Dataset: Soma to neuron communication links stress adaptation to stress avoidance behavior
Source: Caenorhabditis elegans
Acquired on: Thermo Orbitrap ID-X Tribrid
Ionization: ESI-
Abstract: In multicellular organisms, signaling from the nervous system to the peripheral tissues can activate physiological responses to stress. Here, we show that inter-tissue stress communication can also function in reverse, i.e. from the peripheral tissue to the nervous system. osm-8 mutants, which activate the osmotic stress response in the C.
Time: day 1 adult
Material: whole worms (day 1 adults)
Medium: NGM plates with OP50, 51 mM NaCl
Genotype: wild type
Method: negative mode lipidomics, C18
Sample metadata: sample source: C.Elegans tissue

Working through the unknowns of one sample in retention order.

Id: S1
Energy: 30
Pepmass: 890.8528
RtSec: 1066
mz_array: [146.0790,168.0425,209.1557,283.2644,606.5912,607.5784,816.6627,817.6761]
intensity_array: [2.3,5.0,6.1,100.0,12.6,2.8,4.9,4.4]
ion: [null,null,"C13H21O2-","C18H35O2-",null,null,null,null]
-> Ion formula probably C57H112NO5-. (p = 0.62)

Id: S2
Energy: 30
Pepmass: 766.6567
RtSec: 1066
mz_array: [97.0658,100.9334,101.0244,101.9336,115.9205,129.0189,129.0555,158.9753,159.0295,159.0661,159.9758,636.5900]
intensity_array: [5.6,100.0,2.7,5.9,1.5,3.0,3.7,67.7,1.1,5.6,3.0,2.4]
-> Not annotated. The spectrum may be mixed.

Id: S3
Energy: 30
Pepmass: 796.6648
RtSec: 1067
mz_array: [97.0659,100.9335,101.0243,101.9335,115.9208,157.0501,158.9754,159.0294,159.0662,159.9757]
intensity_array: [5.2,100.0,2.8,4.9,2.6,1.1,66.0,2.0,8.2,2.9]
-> Unassigned. The spectrum may be mixed.

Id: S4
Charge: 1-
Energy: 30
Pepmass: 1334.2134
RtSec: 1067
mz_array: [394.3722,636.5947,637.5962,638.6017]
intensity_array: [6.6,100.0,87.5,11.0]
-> Ion formula probably C82H161N2O10-. Another ion of the same compound would help confirm this. Much of the strong signal is not assigned to this ion.

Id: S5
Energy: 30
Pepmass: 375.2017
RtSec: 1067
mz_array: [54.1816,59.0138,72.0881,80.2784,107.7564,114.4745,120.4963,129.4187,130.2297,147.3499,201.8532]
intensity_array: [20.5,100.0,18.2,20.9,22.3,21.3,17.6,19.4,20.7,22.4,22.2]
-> Ion formula probably C18H31O8-. Much of the strong signal is not assigned to this ion. The spectrum may be mixed.

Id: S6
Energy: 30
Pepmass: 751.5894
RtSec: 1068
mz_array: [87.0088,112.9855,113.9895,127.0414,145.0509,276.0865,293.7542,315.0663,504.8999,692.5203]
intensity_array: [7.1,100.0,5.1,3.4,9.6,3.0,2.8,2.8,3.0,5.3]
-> No annotation.

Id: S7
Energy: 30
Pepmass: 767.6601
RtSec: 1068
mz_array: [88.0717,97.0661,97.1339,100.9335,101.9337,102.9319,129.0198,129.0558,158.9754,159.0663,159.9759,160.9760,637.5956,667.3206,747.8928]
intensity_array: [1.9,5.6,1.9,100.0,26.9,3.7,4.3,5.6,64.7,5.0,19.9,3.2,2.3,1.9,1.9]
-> Not annotated. The spectrum may be mixed.

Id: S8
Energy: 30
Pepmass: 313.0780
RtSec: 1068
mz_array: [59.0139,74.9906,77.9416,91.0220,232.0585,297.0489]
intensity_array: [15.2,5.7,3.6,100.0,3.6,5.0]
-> Formula candidates: C14H18ClN2O2S- (score 0.46, explains 73%).

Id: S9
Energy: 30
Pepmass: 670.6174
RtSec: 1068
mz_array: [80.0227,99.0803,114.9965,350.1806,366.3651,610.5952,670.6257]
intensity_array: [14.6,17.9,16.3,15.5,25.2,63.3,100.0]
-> Ion formula probably C41H82NO5-. The selected precursor is its M+2 isotope peak. The spectrum may be mixed.

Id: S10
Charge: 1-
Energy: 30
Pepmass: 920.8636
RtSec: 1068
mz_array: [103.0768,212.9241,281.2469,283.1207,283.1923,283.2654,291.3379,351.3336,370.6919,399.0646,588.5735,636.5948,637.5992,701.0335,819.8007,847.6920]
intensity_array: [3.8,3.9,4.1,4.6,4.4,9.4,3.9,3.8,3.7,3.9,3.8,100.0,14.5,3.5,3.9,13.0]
ion: [null,null,null,null,"C16H27O4-",null,null,null,null,null,null,"C40H78NO4-",null,null,null,null]
-> The ion is C58H114NO6-. A better scan would help confirm this. (p = 0.91)

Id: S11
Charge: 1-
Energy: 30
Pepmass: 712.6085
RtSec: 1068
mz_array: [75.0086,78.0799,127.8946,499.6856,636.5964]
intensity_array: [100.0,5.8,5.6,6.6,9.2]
ion: ["C2H3O3-",null,null,null,null]
-> Ion formula probably C42H82NO7-. Another ion of the same compound would help confirm this. (p = 0.81)

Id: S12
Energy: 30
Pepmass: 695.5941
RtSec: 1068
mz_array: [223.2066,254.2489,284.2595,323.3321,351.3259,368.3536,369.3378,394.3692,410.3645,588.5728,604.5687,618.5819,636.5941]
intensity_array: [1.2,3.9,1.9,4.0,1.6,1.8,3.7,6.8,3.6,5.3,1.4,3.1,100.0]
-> Formula candidates: C41H79N2O6- (score 0.75, explains 100%). Under C41H79N2O6-: peaks explained: 636.5941 C40H78NO4-, 588.5728 C39H74NO2-, 394.3692 C25H48NO2-.

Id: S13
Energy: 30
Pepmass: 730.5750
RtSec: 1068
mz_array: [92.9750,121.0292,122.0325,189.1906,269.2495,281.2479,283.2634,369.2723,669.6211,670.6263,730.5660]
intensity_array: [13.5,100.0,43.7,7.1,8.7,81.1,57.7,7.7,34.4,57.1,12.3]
ion: ["CH2O3P-","C7H5O2-",null,null,"C17H33O2-","C18H33O2-","C18H35O2-",null,null,null,null]
-> Likely the lipid PE O-36:1 (C41H82NO7P, [M-H]-). (p = 0.79) The spectrum may be mixed.

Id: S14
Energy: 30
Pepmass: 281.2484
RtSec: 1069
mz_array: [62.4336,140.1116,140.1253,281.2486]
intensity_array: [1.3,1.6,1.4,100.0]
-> Ion formula probably C18H33O2-. A better scan would help confirm this.

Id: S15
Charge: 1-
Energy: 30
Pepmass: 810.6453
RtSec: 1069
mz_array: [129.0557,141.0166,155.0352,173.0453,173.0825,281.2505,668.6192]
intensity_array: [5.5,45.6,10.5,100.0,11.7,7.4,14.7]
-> No annotation.

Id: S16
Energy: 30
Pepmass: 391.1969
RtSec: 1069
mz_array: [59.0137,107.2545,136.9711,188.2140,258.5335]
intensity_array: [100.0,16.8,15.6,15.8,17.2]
ion: ["C2H3O2-",null,null,null,null]
-> Ion formula probably C18H31O9-. (p = 0.52)

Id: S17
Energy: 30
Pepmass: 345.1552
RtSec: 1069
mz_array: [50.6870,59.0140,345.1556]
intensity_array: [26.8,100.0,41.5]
ion: [null,"C2H3O2-","C16H25O8- precursor"]
-> The ion is C16H25O8-. A better scan would help confirm this. (p = 0.95)

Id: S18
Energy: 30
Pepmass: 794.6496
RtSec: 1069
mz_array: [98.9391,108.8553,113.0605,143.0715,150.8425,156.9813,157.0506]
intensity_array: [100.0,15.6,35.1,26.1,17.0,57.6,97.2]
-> No annotation.

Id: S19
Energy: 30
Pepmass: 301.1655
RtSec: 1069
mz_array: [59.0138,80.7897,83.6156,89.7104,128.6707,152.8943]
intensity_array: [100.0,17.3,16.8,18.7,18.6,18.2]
ion: ["C2H3O2-",null,null,null,null,null]
-> The ion is C15H25O6-. A better scan would help confirm this. (p = 0.94) The spectrum may be mixed.

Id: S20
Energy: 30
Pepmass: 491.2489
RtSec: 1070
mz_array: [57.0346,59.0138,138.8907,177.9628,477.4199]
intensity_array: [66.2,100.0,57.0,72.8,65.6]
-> Ion formula probably C23H39O11-. Another ion of the same compound would help confirm this. Much of the strong signal is not assigned to this ion.

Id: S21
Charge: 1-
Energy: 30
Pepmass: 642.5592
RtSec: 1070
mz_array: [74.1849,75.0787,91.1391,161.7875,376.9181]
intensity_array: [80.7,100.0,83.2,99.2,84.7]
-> The ion is C39H77ClNO3-. Another ion of the same compound would help confirm this. Much of the strong signal is not assigned to this ion.

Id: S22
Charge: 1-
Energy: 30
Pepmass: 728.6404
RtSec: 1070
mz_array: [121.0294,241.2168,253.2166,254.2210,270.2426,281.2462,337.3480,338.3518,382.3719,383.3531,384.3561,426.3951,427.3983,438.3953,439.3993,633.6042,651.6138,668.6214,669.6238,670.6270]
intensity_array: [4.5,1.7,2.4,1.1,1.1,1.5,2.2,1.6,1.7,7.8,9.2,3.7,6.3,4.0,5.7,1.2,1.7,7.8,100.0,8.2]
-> The ion is C43H86NO7-.
